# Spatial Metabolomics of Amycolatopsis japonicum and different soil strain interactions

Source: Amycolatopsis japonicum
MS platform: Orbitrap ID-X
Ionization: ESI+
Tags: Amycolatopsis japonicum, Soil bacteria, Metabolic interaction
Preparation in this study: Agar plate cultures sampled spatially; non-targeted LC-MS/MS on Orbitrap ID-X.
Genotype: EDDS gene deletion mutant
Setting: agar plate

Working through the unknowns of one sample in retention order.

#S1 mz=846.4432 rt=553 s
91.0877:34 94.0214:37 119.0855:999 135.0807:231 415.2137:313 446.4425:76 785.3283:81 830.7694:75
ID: Small ions: 135.0807 C9H11O+, 119.0855 C9H11+.

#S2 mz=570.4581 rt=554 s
87.0442:47[C4H7O2+] 89.0600:999[C4H9O2+] 116.0022:21 131.0708:24 133.0867:679[C6H13O3+] 177.1134:150 183.1757:139 195.1237:29 221.1406:46 224.2457:26 239.1490:23 248.2928:27 283.1772:44 294.1316:33 327.2000:46[C14H31O8+] 371.2303:417 535.7650:23 539.0029:28
ID: Best ion formula, uncertain: C29H64NO9+. This spectrum alone may not be enough to confirm it.

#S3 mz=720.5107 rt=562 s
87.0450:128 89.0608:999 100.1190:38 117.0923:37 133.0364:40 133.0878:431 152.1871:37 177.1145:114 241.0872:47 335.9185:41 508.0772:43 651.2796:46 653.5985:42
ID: Ion formula C34H74NO14+; adduct and structure open. This scan alone may not settle the call.

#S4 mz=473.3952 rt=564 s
70.0647:442[C4H8N+] 71.0487:115[C4H7O+] 74.0232:119[C2H4NO2+] 81.0695:34[C6H9+] 83.0847:21 88.0752:50[C4H10NO+] 95.0852:55[C7H11+] 98.0597:41[C5H8NO+] 109.1010:34[C8H13+] 110.0589:19 114.0544:60[C5H8NO2+] 116.0701:597[C5H10NO2+] 128.0702:127[C6H10NO2+] 144.0655:26[C6H10NO3+] 156.0659:21 174.0758:527[C7H12NO4+] 175.1443:100[C8H19N2O2+] 338.3250:19 378.3025:41 396.3101:35[C23H42NO4+ (C3H11NO lost)] 414.3218:158[C23H44NO5+ (C3H9N lost)] 473.3949:999[precursor]
ID: Best ion formula, uncertain: C26H53N2O5+. Class: Carboxylic acids and derivatives.

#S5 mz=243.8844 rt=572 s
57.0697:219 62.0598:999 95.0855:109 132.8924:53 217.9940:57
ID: No annotation.

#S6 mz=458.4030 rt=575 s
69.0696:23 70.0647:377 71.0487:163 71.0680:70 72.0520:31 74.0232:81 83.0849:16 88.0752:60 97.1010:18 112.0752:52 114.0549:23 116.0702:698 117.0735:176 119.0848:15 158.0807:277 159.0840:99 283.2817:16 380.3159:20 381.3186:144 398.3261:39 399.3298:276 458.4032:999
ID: Precursor loses C3H9N to 399.3298. Small ions: 158.0807 C7H12NO3+, 116.0702 C5H10NO2+, 112.0752 C6H10NO+, 88.0752 C4H10NO+, 74.0232 C2H4NO2+, 71.0487 C4H7O+, 70.0647 C4H8N+.

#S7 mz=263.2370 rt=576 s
55.0541:188[C4H7+] 57.0698:178[C4H9+] 67.0540:785[C5H7+ (C13H24O lost)] 69.0695:158[C5H9+ (C13H22O lost)] 79.0540:176[C6H7+ (C12H24O lost)] 81.0696:999[C6H9+ (C12H22O lost)] 83.0853:104[C6H11+ (C12H20O lost)] 91.0539:154[C7H7+ (C11H24O lost)] 93.0697:242[C7H9+ (C11H22O lost)] 95.0853:985[C7H11+ (C11H20O lost)] 105.0697:118[C8H9+ (C10H22O lost)] 107.0852:137[C8H11+ (C10H20O lost)] 109.1010:440[C8H13+ (C10H18O lost)] 119.0854:143[C9H11+ (C9H20O lost)] 121.1010:143[C9H13+ (C9H18O lost)] 123.1168:98[C9H15+ (C9H16O lost)] 133.0637:116 133.1011:114[C10H13+ (C8H18O lost)] 135.1168:122[C10H15+ (C8H16O lost)] 147.1168:98[C11H15+ (C7H16O lost)] 175.1487:82[C13H19+ (C5H12O lost)] 263.2369:125[precursor]
ID: Ion formula C18H31O+; adduct and structure open. Class: Fatty Acyls.

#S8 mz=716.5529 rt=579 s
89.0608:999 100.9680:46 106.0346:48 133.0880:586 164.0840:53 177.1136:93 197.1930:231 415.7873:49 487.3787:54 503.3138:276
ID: Best ion formula, uncertain: C36H78NO12+. This spectrum alone may not be enough to confirm it.

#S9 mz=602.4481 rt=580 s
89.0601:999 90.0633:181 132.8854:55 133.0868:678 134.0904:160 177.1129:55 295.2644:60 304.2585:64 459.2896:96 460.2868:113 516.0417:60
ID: Ion formula C29H64NO11+; adduct and structure open. This scan alone may not settle the call.

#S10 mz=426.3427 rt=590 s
69.0701:49[C5H9+] 71.0854:220[C5H11+] 85.1011:73[C6H13+] 89.0595:999[C4H9O2+] 96.0149:48 133.0858:399[C6H13O3+] 141.1330:54 177.1120:87[C8H17O4+] 283.1767:125 367.0121:45
ID: [M+NH4]+ of C21H44O7; a weak lead is CCCCCCCCCOCCOCCOCCOCCOCCOCCO or something close to it. Class: Organooxygen compounds.
Possible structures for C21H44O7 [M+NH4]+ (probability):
CCCCCCCCCOCCOCCOCCOCCOCCOCCO, p=0.37
CC(C)CCCCCCOCCOCCOCCOCCOCCOCCO (in silico), p=0.04
not listed, p=0.59

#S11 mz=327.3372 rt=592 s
61.0757:25 71.0852:23 81.0691:29 89.0592:148 133.0850:36 186.2211:48[C12H28N+ (C8H15NO lost)] 187.2245:60 310.2683:30 310.3104:999[C20H40NO+ (NH3 lost)] 310.3533:23 327.3407:20
ID: [M+H]+ of C20H42N2O; a weak lead is N-(2-aminoethyl)octadecanamide, CCCCCCCCCCCCCCCCCC(=O)NCCN or something close to it.
Possible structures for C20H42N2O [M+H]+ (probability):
N-(2-aminoethyl)octadecanamide, CCCCCCCCCCCCCCCCCC(=O)NCCN, p=0.67
not listed, p=0.33

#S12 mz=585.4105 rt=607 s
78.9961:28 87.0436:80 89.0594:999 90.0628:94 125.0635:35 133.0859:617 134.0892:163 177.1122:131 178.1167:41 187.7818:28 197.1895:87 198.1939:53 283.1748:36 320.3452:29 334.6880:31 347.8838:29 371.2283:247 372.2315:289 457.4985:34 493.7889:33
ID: Small ions: 133.0859 C6H13O3+, 89.0594 C4H9O2+, 87.0436 C4H7O2+. Ranked ion formulas (unconfirmed): C31H57N2O8+ (score 0.21, explains 53%).

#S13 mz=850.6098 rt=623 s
89.0594:999[C4H9O2+] 133.0858:893[C6H13O3+] 175.0965:93[C8H15O4+] 177.1121:269[C8H17O4+] 196.8137:76 679.4158:130 850.6124:139[precursor]
ID: Best ion formula, uncertain: C41H88NO16+.
Possible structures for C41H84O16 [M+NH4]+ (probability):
CCCCCCCCCCCOCCOCCOCCOCCOCCOCCOCCOCCOCCOCCOCCOCCOCCOCCOCCO, p=0.48
not listed, p=0.52

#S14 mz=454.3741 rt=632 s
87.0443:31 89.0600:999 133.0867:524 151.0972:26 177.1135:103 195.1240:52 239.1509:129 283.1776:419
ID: Ion formula C23H52NO7+; adduct and structure open. This scan alone may not settle the call.

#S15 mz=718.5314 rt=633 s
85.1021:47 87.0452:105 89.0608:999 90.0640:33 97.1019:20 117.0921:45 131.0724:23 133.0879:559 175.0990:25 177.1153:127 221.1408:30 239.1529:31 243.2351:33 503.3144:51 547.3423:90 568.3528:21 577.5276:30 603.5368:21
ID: Best ion formula, uncertain: C35H76NO13+.

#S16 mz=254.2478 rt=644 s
55.0544:999[C4H7+ (C12H25NO lost)] 57.0701:564[C4H9+ (C12H23NO lost)] 67.0543:265[C5H7+ (C11H25NO lost)] 69.0701:868[C5H9+ (C11H23NO lost)] 71.0858:166[C5H11+ (C11H21NO lost)] 79.0543:117[C6H7+ (C10H25NO lost)] 81.0702:442[C6H9+ (C10H23NO lost)] 83.0858:670[C6H11+ (C10H21NO lost)] 86.0603:152[C4H8NO+ (C12H24 lost)] 93.0701:212[C7H9+ (C9H23NO lost)] 95.0861:277[C7H11+ (C9H21NO lost)] 97.0653:234[C6H9O+ (C10H23N lost)] 97.1016:498[C7H13+ (C9H19NO lost)] 100.0761:306[C5H10NO+ (C11H22 lost)] 107.0862:183[C8H11+ (C8H21NO lost)] 109.1019:171[C8H13+ (C8H19NO lost)] 111.0811:190[C7H11O+ (C9H21N lost)] 114.0920:288[C6H12NO+ (C10H20 lost)] 121.1019:234[C9H13+ (C7H19NO lost)] 135.1175:248[C10H15+ (C6H17NO lost)] 149.1337:158 219.2120:130
ID: A weak lead: FA 16:1 amide, C16H31NO, [M+H]+.

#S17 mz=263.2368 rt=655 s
55.0541:147[C4H7+] 57.0697:129[C4H9+] 67.0540:840[C5H7+ (C13H24O lost)] 69.0697:113[C5H9+ (C13H22O lost)] 79.0540:157[C6H7+ (C12H24O lost)] 81.0696:999[C6H9+ (C12H22O lost)] 83.0853:95[C6H11+ (C12H20O lost)] 91.0540:121[C7H7+ (C11H24O lost)] 93.0697:208[C7H9+ (C11H22O lost)] 95.0853:952[C7H11+ (C11H20O lost)] 99.0803:60[C6H11O+ (C12H20 lost)] 105.0696:105[C8H9+ (C10H22O lost)] 107.0854:117[C8H11+ (C10H20O lost)] 109.1010:464[C8H13+ (C10H18O lost)] 119.0854:90[C9H11+ (C9H20O lost)] 121.1011:135[C9H13+ (C9H18O lost)] 123.1167:165[C9H15+ (C9H16O lost)] 133.1011:106[C10H13+ (C8H18O lost)] 135.1168:65[C10H15+ (C8H16O lost)] 147.1168:71[C11H15+ (C7H16O lost)] 161.1325:60[C12H17+ (C6H14O lost)] 263.2376:107[precursor]
ID: Ion formula C18H31O+; adduct and structure open. Class: Fatty Acyls.

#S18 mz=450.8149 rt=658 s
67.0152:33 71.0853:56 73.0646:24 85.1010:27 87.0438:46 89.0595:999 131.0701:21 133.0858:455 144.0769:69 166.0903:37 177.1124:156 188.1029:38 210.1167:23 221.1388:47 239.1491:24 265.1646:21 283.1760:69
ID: Small ions: 144.0769 C5H10N3O2+, 133.0858 C6H13O3+, 89.0595 C4H9O2+, 71.0853 C5H11+.

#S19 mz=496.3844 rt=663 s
87.0439:124[C4H7O2+] 89.0595:999[C4H9O2+] 103.0388:344[C4H7O3+] 103.0752:25 131.0703:85[C6H11O3+] 133.0859:579[C6H13O3+] 147.0651:27 163.0964:23 175.0966:46[C8H15O4+] 177.1123:136[C8H17O4+] 195.1227:50[C8H19O5+] 197.1900:21 239.1490:48[C10H23O6+] 251.1490:71[C11H23O6+] 279.1439:31 283.1755:569[C12H27O7+] 297.1550:168[C12H25O8+ (C13H29N lost)]
ID: Ion C25H54NO8+, likely [M+NH4]+ of C25H50O8; structure open.

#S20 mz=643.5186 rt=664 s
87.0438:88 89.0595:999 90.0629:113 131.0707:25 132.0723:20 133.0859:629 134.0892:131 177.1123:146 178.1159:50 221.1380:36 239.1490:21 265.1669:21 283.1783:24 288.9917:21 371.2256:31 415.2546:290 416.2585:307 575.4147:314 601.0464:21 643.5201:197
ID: Ion C33H72NO10+, likely [M+NH4]+ of C33H68O10; structure open. What was isolated is the M+1 isotope of that ion.

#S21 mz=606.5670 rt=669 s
87.0441:26 89.0594:693 133.0857:491 151.0965:52[C6H15O4+] 177.1119:67 195.1224:78[C8H19O5+] 239.1490:999[C10H23O6+]
ID: Best ion formula, uncertain: C35H76NO6+.
Possible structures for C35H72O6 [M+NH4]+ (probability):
CCCCCCCCCCCCCCCCCCCCCCCCCOCCOCCOCCOCCOCCO (in silico), p=0.17
not listed, p=0.83

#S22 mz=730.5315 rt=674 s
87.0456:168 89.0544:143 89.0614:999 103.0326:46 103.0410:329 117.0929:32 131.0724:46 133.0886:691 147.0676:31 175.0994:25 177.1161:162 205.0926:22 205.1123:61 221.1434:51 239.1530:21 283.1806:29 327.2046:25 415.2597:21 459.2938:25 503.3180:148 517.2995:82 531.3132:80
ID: Best ion formula, uncertain: C36H76NO13+. Much of the strong signal is not assigned to this ion.
